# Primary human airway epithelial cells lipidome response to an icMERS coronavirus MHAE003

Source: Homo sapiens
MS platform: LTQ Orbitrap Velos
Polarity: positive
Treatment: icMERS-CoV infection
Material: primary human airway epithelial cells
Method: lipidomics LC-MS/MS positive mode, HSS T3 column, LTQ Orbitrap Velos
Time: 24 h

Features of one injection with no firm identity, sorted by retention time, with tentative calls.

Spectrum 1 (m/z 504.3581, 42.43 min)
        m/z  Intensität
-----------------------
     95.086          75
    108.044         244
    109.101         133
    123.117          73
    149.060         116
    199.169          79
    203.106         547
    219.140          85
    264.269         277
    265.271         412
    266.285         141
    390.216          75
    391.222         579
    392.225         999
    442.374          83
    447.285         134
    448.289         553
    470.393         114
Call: Fragments with one fitting formula: 123.117 C9H15+, 109.101 C8H13+, 95.086 C7H11+.

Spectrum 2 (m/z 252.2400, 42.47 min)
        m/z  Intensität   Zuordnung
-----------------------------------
     98.096          47   C6H12N+
    113.107          28
    138.128         109   C9H16N+
    140.143         999   C9H18N+
    153.138         489 C9H17N2+ (C6H13N lost)
    155.154          62 C9H19N2+ (C6H11N lost)
    180.174         195 C12H22N+ (C3H8N2 lost)
    195.185         165 C12H23N2+ (C3H7N lost)
    252.243         425 C15H30N3+ (precursor)
Call: C15H30N3+; most likely C15H29N3 as [M+H]+. No structure assigned. Estimated probability 0.76.

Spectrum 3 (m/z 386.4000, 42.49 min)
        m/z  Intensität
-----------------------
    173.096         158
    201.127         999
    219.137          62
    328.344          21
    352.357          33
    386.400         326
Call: Tentative formulas, best first: C24H52NO2+, score 0.44.
